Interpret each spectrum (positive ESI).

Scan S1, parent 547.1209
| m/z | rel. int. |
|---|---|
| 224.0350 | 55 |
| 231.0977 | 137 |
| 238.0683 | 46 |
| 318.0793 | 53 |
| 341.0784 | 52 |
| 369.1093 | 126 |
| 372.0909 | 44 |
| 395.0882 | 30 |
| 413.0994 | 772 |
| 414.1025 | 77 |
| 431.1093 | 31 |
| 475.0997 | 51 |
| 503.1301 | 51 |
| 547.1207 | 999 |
Formula candidates: C25H27N2O8S2+, score 0.32; C16H29N4O13P2+, score 0.14. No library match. Elutes at 1.7 min.

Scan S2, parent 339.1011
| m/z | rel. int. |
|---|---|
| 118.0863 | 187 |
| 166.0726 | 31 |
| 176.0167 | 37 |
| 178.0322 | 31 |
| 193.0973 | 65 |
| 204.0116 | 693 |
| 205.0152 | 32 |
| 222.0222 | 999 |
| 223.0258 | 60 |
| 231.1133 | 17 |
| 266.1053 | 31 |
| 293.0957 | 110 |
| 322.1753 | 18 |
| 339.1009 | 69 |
Neutral losses: CH2O2 to 293.0957. By mass alone: 118.0863 C5H12NO2+. Formula: undetermined. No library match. Elutes at 1.7 min.

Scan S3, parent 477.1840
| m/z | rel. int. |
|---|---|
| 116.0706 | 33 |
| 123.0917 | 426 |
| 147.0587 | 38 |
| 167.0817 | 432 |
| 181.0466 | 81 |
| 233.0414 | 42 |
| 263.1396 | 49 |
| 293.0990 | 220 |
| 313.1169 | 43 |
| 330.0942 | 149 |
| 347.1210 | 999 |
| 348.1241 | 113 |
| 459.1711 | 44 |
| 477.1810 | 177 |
By mass alone: 167.0817 C8H11N2O2+, 123.0917 C7H11N2+. Formula: undetermined. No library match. Elutes at 2.1 min.

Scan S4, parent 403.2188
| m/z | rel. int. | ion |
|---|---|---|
| 103.0391 | 463 | C4H7O3+ |
| 130.0653 | 481 | C9H8N+ |
| 132.1020 | 293 | C6H14NO2+ |
| 173.0559 | 422 | C6H9N2O4+ |
| 226.1189 | 422 | C10H16N3O3+ |
| 227.1026 | 378 | C10H15N2O4+ |
| 227.1756 | 294 | C12H23N2O2+ |
| 231.1707 | 333 | C11H23N2O3+ |
| 244.1295 | 999 | C10H18N3O4+ |
| 272.1246 | 453 | C11H18N3O5+ |
| 272.1970 | 333 | C13H26N3O3+ |
| 284.1034 | 530 |  |
| 385.1512 | 500 |  |
| 385.2237 | 325 |  |
Ion formula probably C17H31N4O7+. Elutes at 2.2 min.

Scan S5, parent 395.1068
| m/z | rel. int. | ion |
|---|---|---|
| 110.0712 | 31 |  |
| 116.0708 | 78 | C5H10NO2+ |
| 120.0808 | 177 | C8H10N+ |
| 157.0610 | 90 | C6H9N2O3+ |
| 166.0611 | 49 |  |
| 166.0864 | 215 | C9H12NO2+ |
| 185.0558 | 47 | C7H9N2O4+ |
| 223.1081 | 120 | C11H15N2O3+ |
| 279.0949 | 34 | C11H16N2NaO5+ |
| 281.0749 | 51 | C10H14N2NaO6+ |
| 297.1058 | 43 | C11H18N2NaO6+ (C4H2O3 lost) |
| 359.1604 | 163 |  |
| 376.1508 | 39 |  |
| 395.1060 | 999 | C15H20N2NaO9+ precursor |
C15H20N2NaO9+; most likely C15H20N2O9 as [M+Na]+. No structure assigned. Another ion of the same compound would help confirm this. Elutes at 2.2 min.

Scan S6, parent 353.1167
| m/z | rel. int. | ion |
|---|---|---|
| 116.0707 | 157 | C5H10NO2+ |
| 132.1020 | 268 | C6H14NO2+ |
| 136.0759 | 88 | C8H10NO+ |
| 176.0167 | 128 | C9H6NOS+ |
| 194.0811 | 90 | C10H12NO3+ |
| 204.0116 | 860 | C10H6NO2S+ |
| 207.1129 | 66 | C11H15N2O2+ |
| 209.1649 | 61 |  |
| 213.1236 | 57 | C10H17N2O3+ |
| 222.0222 | 999 | C10H8NO3S+ |
| 223.0259 | 57 |  |
| 281.1289 | 74 |  |
| 307.1116 | 92 | C15H19N2O3S+ (CH2O2 lost) |
| 353.1160 | 140 | C16H21N2O5S+ precursor |
C16H21N2O5S+; most likely C16H20N2O5S as [M+H]+. No structure assigned. Elutes at 2.4 min.

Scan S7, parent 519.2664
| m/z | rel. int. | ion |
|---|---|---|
| 145.1337 | 753 | C7H17N2O+ |
| 155.1180 | 671 | C8H15N2O+ |
| 197.1285 | 203 | C10H17N2O2+ |
| 203.1391 | 269 | C9H19N2O3+ |
| 219.1342 | 514 | C9H19N2O4+ |
| 265.1184 | 280 | C13H17N2O4+ |
| 285.1448 | 324 | C13H21N2O5+ |
| 301.1396 | 426 | C13H21N2O6+ |
| 319.0386 | 999 |  |
| 329.1349 | 246 | C14H21N2O7+ |
| 347.1453 | 233 | C14H23N2O8+ |
| 401.2399 | 968 |  |
| 419.2506 | 468 | C18H35N4O7+ |
| 483.2453 | 410 | C22H35N4O8+ (2 H2O lost) |
C22H39N4O10+; most likely C22H38N4O10 as [M+H]+. No structure assigned. Likely class: Fatty Acyls. Elutes at 2.4 min.

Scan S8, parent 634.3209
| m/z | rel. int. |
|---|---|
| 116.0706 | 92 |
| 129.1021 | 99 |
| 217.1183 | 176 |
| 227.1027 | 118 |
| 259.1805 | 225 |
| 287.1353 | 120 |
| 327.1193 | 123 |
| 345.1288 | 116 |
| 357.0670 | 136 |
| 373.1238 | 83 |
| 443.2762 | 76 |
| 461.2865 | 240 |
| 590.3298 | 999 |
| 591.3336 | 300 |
Neutral losses: CO2 to 590.3298. By mass alone: 129.1021 C6H13N2O+, 116.0706 C5H10NO2+. Formula: undetermined. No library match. Elutes at 2.9 min.

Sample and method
Source: Flavobacterium sp. GV063
Acquired on: Q Exactive
Method: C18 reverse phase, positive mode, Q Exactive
Material: culture supernatant
Extract: methanol-water (1:1)
Strain: Flavobacterium sp. GV063
Medium: R2A
Study: Populus trees 153 microbial isolates
MassIVE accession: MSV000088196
